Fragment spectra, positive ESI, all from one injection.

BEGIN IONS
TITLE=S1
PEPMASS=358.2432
59.050 802 C3H7O+
87.045 36
89.060 963 C4H9O2+
90.064 45
103.076 999 C5H11O2+
104.079 54
107.071 35
133.086 412
147.102 170 C7H15O3+
177.112 50 C8H17O4+ (loss of C7H19NO4)
END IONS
Tentatively COCCOCCOCCOCCOCCOCCOCCO (C15H32O8, [M+NH4]+). Class: Organooxygen compounds. (p = 0.60). Retention 8.4 min.
Structure candidates for C15H32O8 [M+NH4]+, most likely first: COCCOCCOCCOCCOCCOCCOCCO: 60% | none of these: 40%

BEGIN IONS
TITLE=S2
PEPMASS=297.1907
59.050 999 C3H7O+
73.029 57 C3H5O2+
74.097 54
87.045 183 C4H7O2+
89.060 964 C4H9O2+
90.064 47
103.076 820 C5H11O2+ (loss of C8H18O5)
104.079 49
107.071 40 C4H11O3+ (loss of C9H18O4)
133.086 216
END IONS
Tentatively hexaethylene glycol monomethyl ether, COCCOCCOCCOCCOCCOCCO (C13H28O7, [M+H]+). (p = 0.70). Retention 8.5 min.
Structure candidates for C13H28O7 [M+H]+, most likely first: hexaethylene glycol monomethyl ether, COCCOCCOCCOCCOCCOCCO: 70% | none of these: 30%

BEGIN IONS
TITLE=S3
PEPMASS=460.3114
73.029 58 C3H5O2+
74.097 925
75.100 48
87.045 67 C4H7O2+
89.060 999 C4H9O2+
90.064 44
107.071 39
133.086 329
134.090 23
177.112 28
END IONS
Tentative composition C20H46NO10+. (p = 0.57). Retention 8.5 min.

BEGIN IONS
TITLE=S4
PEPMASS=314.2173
59.050 765 C3H7O+
87.045 26
89.060 873 C4H9O2+
90.064 47
103.076 999 C5H11O2+
104.079 56
107.071 26
133.086 380
147.102 149 C7H15O3+ (loss of C6H17NO4)
177.112 41
END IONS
Likely hexaethylene glycol monomethyl ether, COCCOCCOCCOCCOCCOCCO (C13H28O7, [M+NH4]+). (p = 0.78). Retention 8.5 min.
Structure candidates for C13H28O7 [M+NH4]+, most likely first: hexaethylene glycol monomethyl ether, COCCOCCOCCOCCOCCOCCO: 78% | none of these: 22%

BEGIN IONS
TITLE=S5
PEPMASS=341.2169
59.050 999 C3H7O+
87.045 122 C4H7O2+
89.060 932 C4H9O2+
90.064 41
103.076 783 C5H11O2+
104.079 40
107.071 40
133.086 224
147.102 54 C7H15O3+ (loss of C8H18O5)
322.249 44
END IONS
Tentatively COCCOCCOCCOCCOCCOCCOCCO (C15H32O8, [M+H]+). Class: Organooxygen compounds. (p = 0.66). Retention 8.6 min.
Structure candidates for C15H32O8 [M+H]+, most likely first: COCCOCCOCCOCCOCCOCCOCCO: 66% | none of these: 34%

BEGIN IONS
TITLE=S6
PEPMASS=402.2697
59.050 850 C3H7O+
60.053 31
87.045 44 C4H7O2+
89.060 999 C4H9O2+
90.064 50
103.076 977 C5H11O2+
104.079 55
133.086 398
147.102 149 C7H15O3+
177.112 42 C8H17O4+
END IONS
Likely COCCOCCOCCOCCOCCOCCOCCOCCO (C17H36O9, [M+NH4]+). (p = 0.74). Retention 8.6 min.
Structure candidates for C17H36O9 [M+NH4]+, most likely first: COCCOCCOCCOCCOCCOCCOCCOCCO: 74% | none of these: 26%

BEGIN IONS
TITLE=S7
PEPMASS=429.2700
74.097 75
87.045 135 C4H7O2+
88.113 47
89.060 999 C4H9O2+
103.076 899 C5H11O2+
133.086 493
147.102 173 C7H15O3+
177.112 78 C8H17O4+
216.123 68
230.139 52
END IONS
Likely nonaethylene glycol monomethyl ether, COCCOCCOCCOCCOCCOCCOCCOCCOCCO (C19H40O10, [M+H]+). (p = 0.76). Retention 8.6 min.
Structure candidates for C19H40O10 [M+H]+, most likely first: nonaethylene glycol monomethyl ether, COCCOCCOCCOCCOCCOCCOCCOCCOCCO: 76% | none of these: 24%

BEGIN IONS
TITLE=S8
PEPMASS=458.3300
73.029 35
74.097 999
75.100 45
87.045 59 C4H7O2+
89.060 780 C4H9O2+
90.064 28
107.071 28
133.086 320
177.112 39
END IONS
Tentative composition C21H48NO9+. (p = 0.51). Retention 8.6 min.

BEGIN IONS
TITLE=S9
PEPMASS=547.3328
73.029 39
73.065 21
74.097 436
87.045 111 C4H7O2+
89.060 999 C4H9O2+
90.064 38
107.071 42 C4H11O3+
133.086 306
134.089 20
177.112 25
END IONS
Likely dodecaethylene glycol, OCCOCCOCCOCCOCCOCCOCCOCCOCCOCCOCCOCCO (C24H50O13, [M+H]+). Class: Organooxygen compounds. (p = 0.81). Retention 8.6 min.
Structure candidates for C24H50O13 [M+H]+, most likely first: dodecaethylene glycol, OCCOCCOCCOCCOCCOCCOCCOCCOCCOCCOCCOCCO: 81% | none of these: 19%

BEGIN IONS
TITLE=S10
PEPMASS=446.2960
59.050 878 C3H7O+
60.053 34
87.045 65 C4H7O2+
89.060 999 C4H9O2+
90.064 47
103.076 889 C5H11O2+
104.079 57
133.086 381
147.102 130 C7H15O3+
177.112 35
END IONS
Likely nonaethylene glycol monomethyl ether, COCCOCCOCCOCCOCCOCCOCCOCCOCCO (C19H40O10, [M+NH4]+). (p = 0.74). Retention 8.7 min.
Structure candidates for C19H40O10 [M+NH4]+, most likely first: nonaethylene glycol monomethyl ether, COCCOCCOCCOCCOCCOCCOCCOCCOCCO: 74% | none of these: 26%

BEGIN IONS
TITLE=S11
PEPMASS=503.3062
73.029 62 C3H5O2+
74.097 999
75.100 52
87.045 75 C4H7O2+
89.060 781 C4H9O2+
90.064 40
107.071 32
133.086 222
END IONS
Ion formula C22H47O12+; adduct and structure open. This scan alone may not settle the call. (p = 0.97). Retention 8.7 min.

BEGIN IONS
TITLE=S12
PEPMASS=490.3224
59.050 876 C3H7O+
73.066 35
87.045 87 C4H7O2+
89.060 999 C4H9O2+
90.064 47
103.076 866 C5H11O2+
104.079 45
107.071 48 C4H11O3+
133.086 370
147.102 119 C7H15O3+
END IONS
Likely COCCOCCOCCOCCOCCOCCOCCOCCOCCOCCO (C21H44O11, [M+NH4]+). (p = 0.73). Retention 8.8 min.
Structure candidates for C21H44O11 [M+NH4]+, most likely first: COCCOCCOCCOCCOCCOCCOCCOCCOCCOCCO: 73% | none of these: 27%

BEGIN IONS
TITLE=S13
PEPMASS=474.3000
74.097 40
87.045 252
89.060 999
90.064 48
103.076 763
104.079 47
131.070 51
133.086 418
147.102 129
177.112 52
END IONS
Tentatively COCCOCCOCCOCCOCCOCCOCCOCCOCCOCCO (C21H44O11, [M+H]+). What was isolated is the M+1 isotope of that ion. (p = 0.55). Retention 9.0 min.

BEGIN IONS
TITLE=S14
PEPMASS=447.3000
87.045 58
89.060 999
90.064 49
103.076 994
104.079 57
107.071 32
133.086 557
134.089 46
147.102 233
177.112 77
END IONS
Small ions: 103.076 C5H11O2+, 89.060 C4H9O2+, 87.045 C4H7O2+. Retention 9.0 min.

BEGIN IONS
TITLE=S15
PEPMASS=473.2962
59.050 909 C3H7O+
73.029 49 C3H5O2+
74.097 47
87.045 290 C4H7O2+
89.060 999 C4H9O2+
90.064 44
103.076 731 C5H11O2+
131.070 45 C6H11O3+
133.086 316
147.102 60 C7H15O3+
END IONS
Tentatively COCCOCCOCCOCCOCCOCCOCCOCCOCCOCCO (C21H44O11, [M+H]+). (p = 0.53). Retention 9.0 min.
Structure candidates for C21H44O11 [M+H]+, most likely first: COCCOCCOCCOCCOCCOCCOCCOCCOCCOCCO: 53% | none of these: 47%

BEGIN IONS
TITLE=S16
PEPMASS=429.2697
59.050 748 C3H7O+
73.029 98 C3H5O2+
87.045 655 C4H7O2+
89.060 999 C4H9O2+
103.076 580 C5H11O2+
123.117 154 C9H15+
133.086 264
202.107 129
216.123 227
230.139 135
END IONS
Tentatively nonaethylene glycol monomethyl ether, COCCOCCOCCOCCOCCOCCOCCOCCOCCO (C19H40O10, [M+H]+). (p = 0.51). Retention 9.0 min.
Structure candidates for C19H40O10 [M+H]+, most likely first: nonaethylene glycol monomethyl ether, COCCOCCOCCOCCOCCOCCOCCOCCOCCO: 51% | none of these: 49%

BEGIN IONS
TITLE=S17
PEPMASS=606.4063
59.050 636 C3H7O+
73.029 58 C3H5O2+
74.097 84
87.045 221 C4H7O2+
89.060 999 C4H9O2+
90.064 47
103.076 530 C5H11O2+
113.060 69 C6H9O2+
133.086 301
147.102 47 C7H15O3+
END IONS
C27H60NO13+; most likely C27H56O13 as [M+NH4]+. No structure assigned. (p = 0.83). Retention 9.0 min.
Structure candidates for C27H56O13 [M+NH4]+, most likely first: CCOCCOCCOCCOCCOCCOCCOCCOCCOCCOCCOCCOCCOC: 7% | CCCOCCOCCOCCOCCOCCOCCOCCOCCOCCOCCOCCOCCO: 5% | none of these: 88%

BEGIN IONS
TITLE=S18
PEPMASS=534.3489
59.050 843 C3H7O+
73.066 40
87.045 103 C4H7O2+
89.060 999 C4H9O2+
90.064 46
103.076 840 C5H11O2+
104.079 52
133.086 364
147.102 115 C7H15O3+
177.112 33
END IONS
Likely COCCOCCOCCOCCOCCOCCOCCOCCOCCOCCOCCO (C23H48O12, [M+NH4]+). (p = 0.72). Retention 9.1 min.
Structure candidates for C23H48O12 [M+NH4]+, most likely first: COCCOCCOCCOCCOCCOCCOCCOCCOCCOCCOCCO: 72% | none of these: 28%

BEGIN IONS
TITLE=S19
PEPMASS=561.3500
87.045 202 C4H7O2+
89.060 999 C4H9O2+
90.064 39
103.076 704 C5H11O2+
104.079 33
113.060 51 C6H9O2+
131.070 59 C6H11O3+
133.086 449
147.102 119 C7H15O3+
177.112 68 C8H17O4+
END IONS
Tentatively COCCOCCOCCOCCOCCOCCOCCOCCOCCOCCOCCOCCO (C25H52O13, [M+H]+). Class: Organooxygen compounds. (p = 0.64). Retention 9.1 min.
Structure candidates for C25H52O13 [M+H]+, most likely first: COCCOCCOCCOCCOCCOCCOCCOCCOCCOCCOCCOCCO: 64% | none of these: 36%

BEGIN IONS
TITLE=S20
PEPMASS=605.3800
87.045 229 C4H7O2+
89.060 999
90.064 38
103.076 693 C5H11O2+
113.060 64 C6H9O2+
131.070 65 C6H11O3+
133.086 554
134.090 47
147.102 110 C7H15O3+
177.112 78
END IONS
Tentative composition C33H53N2O8+. (p = 0.51). Retention 9.2 min.

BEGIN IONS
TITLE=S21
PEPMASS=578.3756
59.050 833 C3H7O+
73.066 50 C4H9O+
87.045 115 C4H7O2+
89.060 999 C4H9O2+
90.064 49
103.076 779 C5H11O2+
104.079 44
117.091 33
133.086 326
147.102 92 C7H15O3+
END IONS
Likely COCCOCCOCCOCCOCCOCCOCCOCCOCCOCCOCCOCCO (C25H52O13, [M+NH4]+). Class: Organooxygen compounds. (p = 0.73). Retention 9.2 min.
Structure candidates for C25H52O13 [M+NH4]+, most likely first: COCCOCCOCCOCCOCCOCCOCCOCCOCCOCCOCCOCCO: 73% | none of these: 27%

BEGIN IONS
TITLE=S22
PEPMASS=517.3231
59.050 480 C3H7O+
73.029 119 C3H5O2+
74.097 59
87.045 637 C4H7O2+
89.060 999 C4H9O2+
90.064 50
103.076 369 C5H11O2+
113.060 58 C6H9O2+
131.070 44 C6H11O3+
133.086 281
END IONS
Tentative composition C23H49O12+. (p = 0.72). Retention 9.2 min.
Structure candidates for C23H48O12 [M+H]+, most likely first: COCCOCCOCCOCCOCCOCCOCCOCCOCCOCCOCCO: 46% | none of these: 54%

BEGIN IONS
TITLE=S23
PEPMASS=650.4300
90.064 72
103.076 999 C5H11O2+
104.079 65
113.060 133 C6H9O2+
117.092 75 C6H13O2+
131.071 131 C6H11O3+
133.086 984
134.089 66
147.102 174 C7H15O3+
177.112 139 C8H17O4+
END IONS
C29H64NO14+; most likely C29H60O14 as [M+NH4]+. No structure assigned. (p = 0.80). Retention 9.2 min.
Structure candidates for C29H60O14 [M+NH4]+, most likely first: CCOCCOCCOCCOCCOCCOCCOCCOCCOCCOCCOCCOCCOCCOC: 30% | none of these: 70%

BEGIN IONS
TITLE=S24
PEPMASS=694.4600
101.060 80 C5H9O2+
103.076 801 C5H11O2+
113.060 141 C6H9O2+
117.091 42 C6H13O2+
131.070 91 C6H11O3+
133.086 999
134.089 67
147.102 141 C7H15O3+
175.096 32
177.112 134 C8H17O4+
END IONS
C31H68NO15+; most likely C31H64O15 as [M+NH4]+. No structure assigned. This scan alone may not settle the call. (p = 0.76). Retention 9.3 min.

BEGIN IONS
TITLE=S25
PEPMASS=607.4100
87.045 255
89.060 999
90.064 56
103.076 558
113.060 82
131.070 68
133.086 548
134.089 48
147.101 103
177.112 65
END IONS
C27H60NO13+; most likely C27H56O13 as [M+NH4]+. No structure assigned. What was isolated is the M+1 isotope of that ion. (p = 0.91). Retention 9.3 min.

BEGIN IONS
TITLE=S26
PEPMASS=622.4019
59.050 867 C3H7O+
73.066 49 C4H9O+
87.045 136 C4H7O2+
89.060 999 C4H9O2+
90.064 46
103.076 752 C5H11O2+
104.079 40
107.071 36
133.086 316
147.102 89 C7H15O3+
END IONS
Tentatively COCCOCCOCCOCCOCCOCCOCCOCCOCCOCCOCCOCCOCCO (C27H56O14, [M+NH4]+). Class: Organooxygen compounds. (p = 0.65). Retention 9.3 min.
Structure candidates for C27H56O14 [M+NH4]+, most likely first: COCCOCCOCCOCCOCCOCCOCCOCCOCCOCCOCCOCCOCCO: 65% | none of these: 35%

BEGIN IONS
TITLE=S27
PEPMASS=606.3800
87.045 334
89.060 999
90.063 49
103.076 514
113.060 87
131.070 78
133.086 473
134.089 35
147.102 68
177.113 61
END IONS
Small ions: 103.076 C5H11O2+, 89.060 C4H9O2+, 87.045 C4H7O2+. Retention 9.3 min.

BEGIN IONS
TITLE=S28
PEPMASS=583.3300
87.045 34 C4H7O2+
89.060 170 C4H9O2+
101.060 10 C5H9O2+
113.060 20 C6H9O2+
133.086 78
177.112 10 C8H17O4+
197.081 23 C10H13O4+
241.107 73
581.284 13
583.330 999 precursor
END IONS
Tentatively COCCOCCOCCOCCOCCOCCOCCOCCOCCOCCOCCOCCO (C25H52O13, [M+Na]+). Class: Organooxygen compounds. Another ion of the same compound would help confirm this. (p = 0.68). Retention 9.3 min.

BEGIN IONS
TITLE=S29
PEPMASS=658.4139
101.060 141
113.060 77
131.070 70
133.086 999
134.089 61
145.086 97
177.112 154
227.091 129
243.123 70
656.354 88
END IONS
Tentative formulas, best first: C34H60NO11+ (score 0.08, explains 82%). Small ions: 113.060 C6H9O2+, 101.060 C5H9O2+. Retention 9.3 min.

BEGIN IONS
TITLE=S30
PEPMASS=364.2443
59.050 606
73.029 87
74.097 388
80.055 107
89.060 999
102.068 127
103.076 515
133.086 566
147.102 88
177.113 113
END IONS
Tentative formulas, best first: C16H34N3O6+ (score 0.28, explains 90%). Small ions: 103.076 C5H11O2+, 89.060 C4H9O2+, 74.097 C4H12N+, 73.029 C3H5O2+, 59.050 C3H7O+. Retention 9.3 min.

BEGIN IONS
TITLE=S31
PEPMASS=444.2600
73.029 112 C3H5O2+
74.097 261 C4H12N+
87.045 188 C4H7O2+
89.060 999 C4H9O2+
99.045 364 C5H7O2+
123.117 437 C9H15+
133.086 460
173.081 143 C8H13O4+
216.123 759 C10H18NO4+
230.139 814 C11H20NO4+
END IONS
Tentative composition C22H38NO8+. (p = 0.69). Retention 9.3 min.
Structure candidates for C22H37NO8 [M+H]+, most likely first: CCOC(=O)CCC(=O)OCCN1C(C)(C)CC(OC(=O)CCC(=O)OC)CC1(C)C (in silico): 12% | none of these: 88%

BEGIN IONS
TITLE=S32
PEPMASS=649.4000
90.064 73
101.060 77 C5H9O2+
103.076 666 C5H11O2+
113.060 171 C6H9O2+
117.091 68 C6H13O2+
131.071 121 C6H11O3+
133.086 999
134.090 65
147.102 108 C7H15O3+
177.113 116 C8H17O4+
END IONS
Tentatively COCCOCCOCCOCCOCCOCCOCCOCCOCCOCCOCCOCCOCCOCCO (C29H60O15, [M+H]+). (p = 0.62). Retention 9.3 min.
Structure candidates for C29H60O15 [M+H]+, most likely first: COCCOCCOCCOCCOCCOCCOCCOCCOCCOCCOCCOCCOCCOCCO: 62% | none of these: 38%

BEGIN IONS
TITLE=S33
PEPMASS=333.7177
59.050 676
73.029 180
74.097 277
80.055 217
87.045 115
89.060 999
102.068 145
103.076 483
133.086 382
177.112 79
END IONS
Small ions: 103.076 C5H11O2+, 89.060 C4H9O2+, 87.045 C4H7O2+, 74.097 C4H12N+, 73.029 C3H5O2+, 59.050 C3H7O+. Retention 9.3 min.

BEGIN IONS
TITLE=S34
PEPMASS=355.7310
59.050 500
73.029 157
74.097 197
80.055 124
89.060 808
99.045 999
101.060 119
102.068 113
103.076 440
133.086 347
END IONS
Small ions: 103.076 C5H11O2+, 101.060 C5H9O2+, 99.045 C5H7O2+, 89.060 C4H9O2+, 74.097 C4H12N+, 73.029 C3H5O2+, 59.050 C3H7O+. Retention 9.4 min.

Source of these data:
Sample origin: Theonella swinhoei
Instrument: Q Exactive
This injection: strain: yellow chemotype
Dataset: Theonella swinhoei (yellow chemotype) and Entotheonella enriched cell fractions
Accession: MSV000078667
